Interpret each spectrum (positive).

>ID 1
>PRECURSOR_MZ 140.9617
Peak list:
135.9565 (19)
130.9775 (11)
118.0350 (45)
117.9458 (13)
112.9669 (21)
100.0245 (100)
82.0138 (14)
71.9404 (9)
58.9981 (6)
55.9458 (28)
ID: Likely inorganic or metal-containing ion. A better scan would help confirm this. Confidence 0.78. Retention time: 1.0 min.

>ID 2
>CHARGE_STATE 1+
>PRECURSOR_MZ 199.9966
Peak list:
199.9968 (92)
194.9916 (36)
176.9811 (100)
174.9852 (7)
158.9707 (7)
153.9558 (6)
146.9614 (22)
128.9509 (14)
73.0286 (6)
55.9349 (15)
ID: Likely inorganic or metal-containing ion. Confidence 0.80. Retention time: 1.3 min.

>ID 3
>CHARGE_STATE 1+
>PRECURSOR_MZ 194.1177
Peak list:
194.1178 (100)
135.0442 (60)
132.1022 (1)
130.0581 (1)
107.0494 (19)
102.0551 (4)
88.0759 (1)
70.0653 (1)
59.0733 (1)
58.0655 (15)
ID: Losses from the precursor: C3H9N to 135.0442. [M]+ of C11H16NO2; a weak lead is (4-carboxyphenyl)methyl-trimethylazanium, C[N+](C)(C)Cc1ccc(C(=O)O)cc1 or something close to it. Confidence 0.52. Retention time: 1.5 min.
Candidates for C11H16NO2 [M]+, with the chance of each: (4-carboxyphenyl)methyl-trimethylazanium, C[N+](C)(C)Cc1ccc(C(=O)O)cc1, p=0.34 | (3-carboxyphenyl)methyl-trimethylazanium, C[N+](C)(C)Cc1cccc(C(=O)O)c1, p=0.06 | not listed, p=0.60

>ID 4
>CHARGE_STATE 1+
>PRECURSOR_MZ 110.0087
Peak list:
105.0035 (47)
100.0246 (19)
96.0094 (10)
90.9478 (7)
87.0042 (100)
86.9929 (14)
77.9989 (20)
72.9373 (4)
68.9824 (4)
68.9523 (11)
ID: Reads as magnesium adduct ion (MgC3H4NO2+). Confidence 0.67. Retention time: 1.0 min.

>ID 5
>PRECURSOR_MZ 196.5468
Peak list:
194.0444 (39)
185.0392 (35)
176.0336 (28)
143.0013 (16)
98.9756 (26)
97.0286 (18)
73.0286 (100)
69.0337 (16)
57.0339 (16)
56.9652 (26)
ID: No confident match or formula. Retention time: 1.3 min.

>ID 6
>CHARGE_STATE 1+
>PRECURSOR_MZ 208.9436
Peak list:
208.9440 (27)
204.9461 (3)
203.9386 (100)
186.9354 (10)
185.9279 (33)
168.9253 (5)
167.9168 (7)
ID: Likely inorganic or metal-containing ion. Confidence 0.80. Retention time: 0.5 min.

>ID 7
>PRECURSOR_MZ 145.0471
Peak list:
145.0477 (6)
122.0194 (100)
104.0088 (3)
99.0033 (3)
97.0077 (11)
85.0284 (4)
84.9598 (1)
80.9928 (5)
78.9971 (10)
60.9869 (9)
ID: Composition C4H10NaO4+; not identified further. Some main peaks are unassigned, so the spectrum may be mixed. Retention time: 1.4 min.

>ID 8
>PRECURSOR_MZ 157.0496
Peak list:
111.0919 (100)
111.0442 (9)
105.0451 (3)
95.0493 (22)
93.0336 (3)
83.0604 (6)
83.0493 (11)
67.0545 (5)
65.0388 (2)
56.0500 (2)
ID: Losses from the precursor: C2H2O3 to 83.0493. Composition C7H9O4+; not identified further. Possibly formed in the source. Some main peaks are unassigned, so the spectrum may be mixed. Retention time: 1.5 min.

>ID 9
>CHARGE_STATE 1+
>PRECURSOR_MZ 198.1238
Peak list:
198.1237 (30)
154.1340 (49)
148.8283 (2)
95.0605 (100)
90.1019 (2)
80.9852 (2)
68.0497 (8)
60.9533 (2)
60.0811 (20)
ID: Losses from the precursor: CO2 to 154.1340. Likely Hercynine, C[N+](C)(C)C(Cc1cnc[nH]1)C(=O)[O-] (C9H15N3O2, [M+H]+). Confidence 0.71. Retention time: 1.2 min.
Candidates for C9H15N3O2 [M+H]+, with the chance of each: Hercynine, C[N+](C)(C)C(Cc1cnc[nH]1)C(=O)[O-], p=0.71 | not listed, p=0.29

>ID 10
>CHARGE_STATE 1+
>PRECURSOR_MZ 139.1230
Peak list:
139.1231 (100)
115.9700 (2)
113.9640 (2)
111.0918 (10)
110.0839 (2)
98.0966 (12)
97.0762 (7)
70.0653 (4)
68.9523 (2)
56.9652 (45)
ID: Losses from the precursor: C2H4 to 111.0918, C3H6 to 97.0762. Composition C8H15N2+; not identified further. A better scan would help confirm this. Retention time: 0.5 min.

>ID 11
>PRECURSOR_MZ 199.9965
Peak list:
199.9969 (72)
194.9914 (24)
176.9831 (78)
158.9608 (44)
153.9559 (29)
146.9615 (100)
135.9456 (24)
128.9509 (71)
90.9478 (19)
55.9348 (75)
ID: Likely inorganic or metal-containing ion. Confidence 0.80. Retention time: 0.6 min.

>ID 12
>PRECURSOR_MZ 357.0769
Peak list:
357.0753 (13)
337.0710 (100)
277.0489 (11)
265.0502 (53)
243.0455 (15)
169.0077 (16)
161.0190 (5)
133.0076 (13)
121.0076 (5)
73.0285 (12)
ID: Losses from the precursor: HF to 337.0710. By mass alone: 73.0285 C3H5O2+. Retention time: 1.3 min.

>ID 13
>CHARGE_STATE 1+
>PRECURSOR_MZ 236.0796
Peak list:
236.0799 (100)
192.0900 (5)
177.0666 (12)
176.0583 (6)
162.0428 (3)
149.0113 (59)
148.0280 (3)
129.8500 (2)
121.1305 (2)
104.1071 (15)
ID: Tentatively Hercynine, C[N+](C)(C)C(Cc1cnc[nH]1)C(=O)[O-] (C9H15N3O2, [M+K]+). This ion alone may not settle the call. Confidence 0.64. Retention time: 1.2 min.

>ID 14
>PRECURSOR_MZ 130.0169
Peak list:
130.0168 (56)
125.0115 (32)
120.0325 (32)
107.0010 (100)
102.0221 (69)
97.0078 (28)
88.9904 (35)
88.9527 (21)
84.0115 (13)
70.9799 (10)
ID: Losses from the precursor: CO to 102.0221, CH2O2 to 84.0115. Retention time: 1.1 min.

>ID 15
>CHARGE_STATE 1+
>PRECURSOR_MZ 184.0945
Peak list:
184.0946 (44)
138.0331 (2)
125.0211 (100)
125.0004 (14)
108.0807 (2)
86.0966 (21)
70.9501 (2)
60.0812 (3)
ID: Losses from the precursor: C3H9N to 125.0211. Tentatively Carnitine, C[N+](C)(C)CC(O)CC(=O)O (C7H15NO3, [M+Na]+). Confidence 0.64. Retention time: 1.3 min.
Candidates for C7H16NO3 [M+Na]+, with the chance of each: Carnitine, C[N+](C)(C)CC(O)CC(=O)O, p=0.64 | not listed, p=0.36

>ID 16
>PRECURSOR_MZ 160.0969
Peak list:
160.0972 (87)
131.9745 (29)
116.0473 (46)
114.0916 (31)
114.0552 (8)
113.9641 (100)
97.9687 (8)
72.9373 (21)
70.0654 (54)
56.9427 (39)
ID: Losses from the precursor: CH2O2 to 114.0916. C7H14NO3+; most likely C7H13NO3 as [M+H]+. No structure assigned. Retention time: 1.4 min.

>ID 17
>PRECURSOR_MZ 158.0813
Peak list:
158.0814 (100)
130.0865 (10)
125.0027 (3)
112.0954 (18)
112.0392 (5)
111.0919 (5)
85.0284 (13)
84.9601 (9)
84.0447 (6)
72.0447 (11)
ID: Losses from the precursor: CO to 130.0865, C2H6O to 112.0392. Composition C7H12NO3+; not identified further. A better scan would help confirm this. Confidence 0.97. Retention time: 1.5 min.
Candidates for C7H11NO3 [M+H]+, with the chance of each: N-ethyl-5-oxooxolane-2-carboxamide, CCNC(=O)C1CCC(=O)O1, p=0.16 | not listed, p=0.84

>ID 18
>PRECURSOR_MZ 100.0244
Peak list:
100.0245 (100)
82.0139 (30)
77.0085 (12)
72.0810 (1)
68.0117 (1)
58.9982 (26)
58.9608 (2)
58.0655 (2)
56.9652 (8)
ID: Reads as magnesium adduct ion (MgC2H6NO2+). A better scan would help confirm this. Confidence 0.86. Retention time: 1.1 min.

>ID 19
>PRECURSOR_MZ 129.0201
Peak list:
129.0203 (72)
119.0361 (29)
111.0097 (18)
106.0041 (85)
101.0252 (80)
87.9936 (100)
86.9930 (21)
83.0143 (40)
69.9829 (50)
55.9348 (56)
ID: Losses from the precursor: H2O to 111.0097, CO to 101.0252, CH2O2 to 83.0143. Retention time: 1.1 min.

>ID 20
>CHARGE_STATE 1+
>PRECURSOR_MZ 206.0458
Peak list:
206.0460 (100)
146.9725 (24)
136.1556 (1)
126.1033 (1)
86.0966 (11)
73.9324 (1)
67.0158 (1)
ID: Losses from the precursor: C3H9N to 146.9725. Likely choline sulfate, C[N+](C)(C)CCOS(=O)(=O)[O-] (C5H13NO4S, [M+Na]+). Confidence 0.80. Retention time: 1.4 min.
Candidates for C5H13NO4S [M+Na]+, with the chance of each: choline sulfate, C[N+](C)(C)CCOS(=O)(=O)[O-], p=0.80 | not listed, p=0.20

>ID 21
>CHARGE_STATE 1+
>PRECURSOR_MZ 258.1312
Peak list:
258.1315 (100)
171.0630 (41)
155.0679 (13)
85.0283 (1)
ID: Composition C10H21NNaO5+; not identified further. A better scan would help confirm this. Confidence 0.91. Retention time: 1.5 min.

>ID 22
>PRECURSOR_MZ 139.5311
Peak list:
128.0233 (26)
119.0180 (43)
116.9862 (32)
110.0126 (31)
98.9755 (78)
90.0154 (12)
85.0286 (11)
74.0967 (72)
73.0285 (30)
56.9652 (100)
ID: No confident match or formula. Retention time: 1.4 min.

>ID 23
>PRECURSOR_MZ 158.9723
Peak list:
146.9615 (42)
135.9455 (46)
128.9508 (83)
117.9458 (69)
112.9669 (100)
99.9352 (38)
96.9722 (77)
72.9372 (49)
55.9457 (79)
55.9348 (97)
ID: Likely inorganic or metal-containing ion. Confidence 0.80. Retention time: 1.1 min.

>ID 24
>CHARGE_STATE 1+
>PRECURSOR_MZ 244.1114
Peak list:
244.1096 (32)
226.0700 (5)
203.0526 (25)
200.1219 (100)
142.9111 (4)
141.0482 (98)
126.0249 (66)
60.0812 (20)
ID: Losses from the precursor: CO2 to 200.1219. Likely S-methyl-ergothioneine, CSc1ncc(CC(C(=O)[O-])[N+](C)(C)C)[nH]1 (C10H17N3O2S, [M+H]+). Confidence 0.80. Retention time: 1.5 min.
Candidates for C10H17N3O2S [M+H]+, with the chance of each: S-methyl-ergothioneine, CSc1ncc(CC(C(=O)[O-])[N+](C)(C)C)[nH]1, p=0.80 | not listed, p=0.20

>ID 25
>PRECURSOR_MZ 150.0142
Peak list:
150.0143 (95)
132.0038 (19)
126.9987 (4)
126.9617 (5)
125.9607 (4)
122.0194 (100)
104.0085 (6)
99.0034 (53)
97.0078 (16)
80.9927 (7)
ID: Losses from the precursor: H2O to 132.0038, CO to 122.0194. Retention time: 0.7 min.

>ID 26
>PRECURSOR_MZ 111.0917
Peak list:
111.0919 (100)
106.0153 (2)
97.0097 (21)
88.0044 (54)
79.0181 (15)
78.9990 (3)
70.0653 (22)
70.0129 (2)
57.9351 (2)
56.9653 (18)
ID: Tentative composition C6H11N2+. Retention time: 0.5 min.

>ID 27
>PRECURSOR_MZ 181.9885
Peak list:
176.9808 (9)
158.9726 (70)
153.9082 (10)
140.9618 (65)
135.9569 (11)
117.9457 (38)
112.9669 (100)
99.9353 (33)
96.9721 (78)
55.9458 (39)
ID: Likely inorganic or metal-containing ion. Confidence 0.80. Retention time: 1.1 min.

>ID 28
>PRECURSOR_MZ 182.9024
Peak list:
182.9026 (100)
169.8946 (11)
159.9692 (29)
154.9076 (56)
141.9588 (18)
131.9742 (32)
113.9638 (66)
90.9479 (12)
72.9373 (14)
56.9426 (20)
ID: Likely inorganic or metal-containing ion. Confidence 0.80. Retention time: 1.1 min.

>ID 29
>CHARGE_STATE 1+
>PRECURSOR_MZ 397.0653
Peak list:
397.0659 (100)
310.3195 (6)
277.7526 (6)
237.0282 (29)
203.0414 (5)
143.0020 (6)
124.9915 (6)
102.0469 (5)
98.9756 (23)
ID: Reads as calcium adduct ion (CaC12H21O12+). A better scan would help confirm this. Confidence 0.76. Retention time: 1.3 min.

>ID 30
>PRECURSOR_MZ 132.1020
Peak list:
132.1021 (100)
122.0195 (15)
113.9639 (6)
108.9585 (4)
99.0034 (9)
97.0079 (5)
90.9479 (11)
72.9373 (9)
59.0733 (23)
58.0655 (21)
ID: Composition C6H14NO2+; not identified further. A better scan would help confirm this. Retention time: 1.5 min.

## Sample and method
Species: Camellia sinensis
Mass spectrometer: Thermo Q-Exactive Focus
Treatment: Dark brick tea
Time: 3 years storage
Factory: Hunan Baishaxi Tea Factory Co. Ltd
Material: dark tea leaves
Dataset: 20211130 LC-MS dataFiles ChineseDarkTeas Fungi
Keywords: Chinese dark teas, fungi
Repository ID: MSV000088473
